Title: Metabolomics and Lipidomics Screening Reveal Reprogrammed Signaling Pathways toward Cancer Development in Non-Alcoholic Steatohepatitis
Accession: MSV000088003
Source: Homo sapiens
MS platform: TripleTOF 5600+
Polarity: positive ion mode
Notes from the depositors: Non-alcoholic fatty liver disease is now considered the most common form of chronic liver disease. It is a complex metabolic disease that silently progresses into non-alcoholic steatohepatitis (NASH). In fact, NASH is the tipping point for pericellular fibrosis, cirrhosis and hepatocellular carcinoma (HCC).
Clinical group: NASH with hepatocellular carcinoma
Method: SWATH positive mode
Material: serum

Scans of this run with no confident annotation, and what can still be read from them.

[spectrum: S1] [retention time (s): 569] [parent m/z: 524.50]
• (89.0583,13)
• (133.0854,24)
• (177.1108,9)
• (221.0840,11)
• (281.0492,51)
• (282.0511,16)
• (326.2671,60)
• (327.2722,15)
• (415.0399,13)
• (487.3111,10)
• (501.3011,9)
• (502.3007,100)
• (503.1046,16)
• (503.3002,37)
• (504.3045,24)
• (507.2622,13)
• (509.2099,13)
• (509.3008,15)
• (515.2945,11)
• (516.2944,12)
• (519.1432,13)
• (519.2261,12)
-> Likely siloxane background ion. A better scan would help confirm this.

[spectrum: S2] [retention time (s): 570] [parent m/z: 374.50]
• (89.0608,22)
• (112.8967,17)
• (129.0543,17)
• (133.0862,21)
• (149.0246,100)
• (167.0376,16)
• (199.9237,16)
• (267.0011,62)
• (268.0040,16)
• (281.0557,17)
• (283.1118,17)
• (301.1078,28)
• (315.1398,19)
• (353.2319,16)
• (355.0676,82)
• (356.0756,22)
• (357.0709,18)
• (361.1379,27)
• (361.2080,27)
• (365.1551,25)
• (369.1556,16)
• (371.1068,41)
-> Likely siloxane background ion. A better scan would help confirm this.

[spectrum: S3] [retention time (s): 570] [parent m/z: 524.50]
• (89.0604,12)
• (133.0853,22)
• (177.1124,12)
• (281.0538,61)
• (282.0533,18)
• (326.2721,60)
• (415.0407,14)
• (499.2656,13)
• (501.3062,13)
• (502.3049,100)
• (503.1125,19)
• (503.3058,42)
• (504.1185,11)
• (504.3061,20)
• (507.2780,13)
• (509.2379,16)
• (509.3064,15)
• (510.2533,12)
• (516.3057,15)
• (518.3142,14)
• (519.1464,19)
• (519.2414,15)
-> Likely siloxane background ion. A better scan would help confirm this.

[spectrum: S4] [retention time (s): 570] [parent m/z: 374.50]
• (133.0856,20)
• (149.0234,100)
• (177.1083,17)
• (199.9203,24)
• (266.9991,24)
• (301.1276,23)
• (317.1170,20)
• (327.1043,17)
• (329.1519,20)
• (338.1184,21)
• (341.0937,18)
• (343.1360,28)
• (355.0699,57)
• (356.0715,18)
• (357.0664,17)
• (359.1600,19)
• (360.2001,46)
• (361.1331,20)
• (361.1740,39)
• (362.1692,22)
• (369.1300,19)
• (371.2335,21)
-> Likely siloxane background ion. A better scan would help confirm this.

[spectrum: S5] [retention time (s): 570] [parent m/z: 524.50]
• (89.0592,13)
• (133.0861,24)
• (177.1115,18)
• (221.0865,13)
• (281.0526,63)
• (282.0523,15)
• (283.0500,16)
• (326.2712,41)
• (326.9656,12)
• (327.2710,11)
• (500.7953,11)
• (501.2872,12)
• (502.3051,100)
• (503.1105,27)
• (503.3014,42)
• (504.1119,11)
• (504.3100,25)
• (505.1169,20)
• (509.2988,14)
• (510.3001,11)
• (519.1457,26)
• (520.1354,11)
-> Likely siloxane background ion. A better scan would help confirm this.

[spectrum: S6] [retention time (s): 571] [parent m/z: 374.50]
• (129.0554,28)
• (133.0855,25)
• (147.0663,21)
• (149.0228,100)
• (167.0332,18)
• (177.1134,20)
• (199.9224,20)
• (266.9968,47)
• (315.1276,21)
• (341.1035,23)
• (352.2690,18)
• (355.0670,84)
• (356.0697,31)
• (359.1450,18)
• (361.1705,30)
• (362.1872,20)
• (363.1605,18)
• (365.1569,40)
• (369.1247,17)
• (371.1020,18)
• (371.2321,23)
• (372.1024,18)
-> Likely siloxane background ion. A better scan would help confirm this.

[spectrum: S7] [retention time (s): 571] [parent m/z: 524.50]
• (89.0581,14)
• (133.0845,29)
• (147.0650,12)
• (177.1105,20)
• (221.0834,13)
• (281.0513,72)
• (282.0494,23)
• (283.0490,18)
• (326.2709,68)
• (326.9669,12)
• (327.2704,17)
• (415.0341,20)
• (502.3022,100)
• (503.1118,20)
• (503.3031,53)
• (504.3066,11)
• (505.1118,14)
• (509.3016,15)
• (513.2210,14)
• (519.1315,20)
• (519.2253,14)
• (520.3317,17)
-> Likely siloxane background ion. A better scan would help confirm this.

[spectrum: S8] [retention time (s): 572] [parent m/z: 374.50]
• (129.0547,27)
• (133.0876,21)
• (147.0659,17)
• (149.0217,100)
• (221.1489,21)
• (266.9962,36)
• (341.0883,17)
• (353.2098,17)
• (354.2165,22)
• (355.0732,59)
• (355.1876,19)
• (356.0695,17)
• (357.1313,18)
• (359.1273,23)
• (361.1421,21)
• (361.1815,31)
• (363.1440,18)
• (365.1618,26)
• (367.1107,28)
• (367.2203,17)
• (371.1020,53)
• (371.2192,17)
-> Likely siloxane background ion. A better scan would help confirm this.

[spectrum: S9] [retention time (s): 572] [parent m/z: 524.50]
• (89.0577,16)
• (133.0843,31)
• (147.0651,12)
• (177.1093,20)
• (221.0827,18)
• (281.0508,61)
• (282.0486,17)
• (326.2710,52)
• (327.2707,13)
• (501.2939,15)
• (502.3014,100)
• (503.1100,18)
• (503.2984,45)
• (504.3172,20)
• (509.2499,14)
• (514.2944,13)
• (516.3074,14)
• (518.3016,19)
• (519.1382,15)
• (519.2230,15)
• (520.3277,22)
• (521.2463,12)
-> Likely siloxane background ion. A better scan would help confirm this.

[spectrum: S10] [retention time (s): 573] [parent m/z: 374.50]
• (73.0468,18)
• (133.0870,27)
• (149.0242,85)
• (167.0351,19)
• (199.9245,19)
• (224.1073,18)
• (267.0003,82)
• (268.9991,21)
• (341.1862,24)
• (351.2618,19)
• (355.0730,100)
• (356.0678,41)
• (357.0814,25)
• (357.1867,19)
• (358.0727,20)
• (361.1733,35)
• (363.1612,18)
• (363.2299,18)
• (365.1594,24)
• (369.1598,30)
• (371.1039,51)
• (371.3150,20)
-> Likely siloxane background ion. A better scan would help confirm this.

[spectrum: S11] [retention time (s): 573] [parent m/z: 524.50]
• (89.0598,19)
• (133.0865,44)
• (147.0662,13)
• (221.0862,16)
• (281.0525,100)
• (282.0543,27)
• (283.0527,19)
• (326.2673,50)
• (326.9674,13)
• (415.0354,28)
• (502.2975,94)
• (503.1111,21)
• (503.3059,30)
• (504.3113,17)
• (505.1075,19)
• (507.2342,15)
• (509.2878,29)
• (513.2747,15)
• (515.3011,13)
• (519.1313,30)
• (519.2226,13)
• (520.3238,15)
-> Likely siloxane background ion. A better scan would help confirm this.

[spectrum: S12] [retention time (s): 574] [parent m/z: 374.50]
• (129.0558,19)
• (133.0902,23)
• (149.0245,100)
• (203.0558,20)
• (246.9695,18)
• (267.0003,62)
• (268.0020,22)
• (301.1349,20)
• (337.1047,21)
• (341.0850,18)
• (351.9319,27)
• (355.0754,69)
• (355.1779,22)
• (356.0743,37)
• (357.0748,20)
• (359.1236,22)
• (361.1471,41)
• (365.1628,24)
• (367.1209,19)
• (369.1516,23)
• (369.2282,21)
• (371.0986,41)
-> Likely siloxane background ion. A better scan would help confirm this.

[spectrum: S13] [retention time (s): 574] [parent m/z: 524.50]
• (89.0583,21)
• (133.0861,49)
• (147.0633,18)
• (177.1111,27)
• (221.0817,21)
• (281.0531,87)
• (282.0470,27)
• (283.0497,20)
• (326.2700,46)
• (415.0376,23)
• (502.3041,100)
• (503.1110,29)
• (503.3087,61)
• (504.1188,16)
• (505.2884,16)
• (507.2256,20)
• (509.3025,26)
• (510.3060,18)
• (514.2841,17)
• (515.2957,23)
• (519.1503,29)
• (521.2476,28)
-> Likely siloxane background ion. A better scan would help confirm this.

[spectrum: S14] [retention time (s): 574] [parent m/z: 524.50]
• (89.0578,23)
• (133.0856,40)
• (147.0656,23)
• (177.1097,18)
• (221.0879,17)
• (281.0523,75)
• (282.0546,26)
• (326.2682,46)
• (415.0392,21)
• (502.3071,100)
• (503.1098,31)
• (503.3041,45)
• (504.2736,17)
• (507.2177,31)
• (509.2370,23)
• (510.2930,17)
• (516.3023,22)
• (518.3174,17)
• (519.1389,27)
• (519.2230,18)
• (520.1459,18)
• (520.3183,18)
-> Likely siloxane background ion. A better scan would help confirm this.

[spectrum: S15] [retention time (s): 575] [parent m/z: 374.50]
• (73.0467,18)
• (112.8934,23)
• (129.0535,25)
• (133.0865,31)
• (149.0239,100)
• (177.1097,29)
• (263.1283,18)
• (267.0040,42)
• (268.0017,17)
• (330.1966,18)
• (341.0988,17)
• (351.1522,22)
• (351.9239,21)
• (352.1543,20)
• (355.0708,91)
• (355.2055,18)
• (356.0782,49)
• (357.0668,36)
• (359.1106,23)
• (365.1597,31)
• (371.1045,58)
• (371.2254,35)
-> Likely siloxane background ion. A better scan would help confirm this.
